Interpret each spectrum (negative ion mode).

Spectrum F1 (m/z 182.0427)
86.9690	1	NaO4- loss of C6H9N
112.0006	1	C2H3NNaO3- loss of C4H6O
112.0393	1	C5H6NO2- loss of CH3NaO2
114.0551	11	C5H8NO2- loss of CHNaO2
154.0478	4	C5H9NNaO3- loss of CO
156.0634	1
182.0429	100	C6H9NNaO4- precursor
Annotation: C6H9NNaO4-; most likely C6H11NO4 as [M+Na-2H]-. No structure assigned. This ion alone may not settle the call. Retention time: 11.1 min. Energy setting: 30.

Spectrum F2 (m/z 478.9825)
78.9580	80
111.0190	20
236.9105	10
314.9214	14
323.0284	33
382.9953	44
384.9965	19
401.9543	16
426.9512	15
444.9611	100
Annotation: Reads as inorganic or metal-containing ion. Retention time: 11.1 min. Energy setting: 30.

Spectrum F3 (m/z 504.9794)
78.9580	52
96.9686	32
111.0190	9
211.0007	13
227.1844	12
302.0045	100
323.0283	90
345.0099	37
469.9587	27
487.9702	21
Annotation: Reads as inorganic or metal-containing ion. A better scan would help confirm this. Retention time: 11.2 min. Energy setting: 30.

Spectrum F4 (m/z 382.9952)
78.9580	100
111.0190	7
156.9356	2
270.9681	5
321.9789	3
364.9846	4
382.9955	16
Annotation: Reads as inorganic or metal-containing ion. Retention time: 11.2 min. Energy setting: 30.

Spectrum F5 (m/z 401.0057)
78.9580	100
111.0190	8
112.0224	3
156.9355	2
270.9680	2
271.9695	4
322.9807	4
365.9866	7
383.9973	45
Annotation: Reads as inorganic or metal-containing ion. Retention time: 11.2 min. Energy setting: 30.

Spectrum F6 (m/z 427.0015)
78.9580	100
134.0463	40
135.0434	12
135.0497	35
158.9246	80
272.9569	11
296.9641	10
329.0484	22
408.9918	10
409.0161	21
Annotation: Reads as inorganic or metal-containing ion. A better scan would help confirm this. The spectrum may be mixed. Retention time: 11.2 min. Energy setting: 30.

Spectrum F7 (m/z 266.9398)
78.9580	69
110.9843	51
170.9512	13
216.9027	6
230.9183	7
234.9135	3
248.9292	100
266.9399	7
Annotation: Reads as inorganic or metal-containing ion. Retention time: 11.2 min. Energy setting: 30.

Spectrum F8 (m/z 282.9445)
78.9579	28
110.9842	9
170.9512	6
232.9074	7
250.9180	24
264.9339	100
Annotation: Reads as inorganic or metal-containing ion. Retention time: 11.2 min. Energy setting: 30.

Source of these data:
Sample origin: Mus musculus
MS platform: Thermo Q Exactive HF-X Orbitrap
Preparation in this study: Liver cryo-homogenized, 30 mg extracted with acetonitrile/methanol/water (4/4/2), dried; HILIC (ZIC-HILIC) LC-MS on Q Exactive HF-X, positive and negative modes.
Sample: material: Liver; extract: acetonitrile/methanol/water 4/4/2; genotype: hepatic Pptc7 knockout; treatment: fasting 18 h; method: HILIC negative mode
Data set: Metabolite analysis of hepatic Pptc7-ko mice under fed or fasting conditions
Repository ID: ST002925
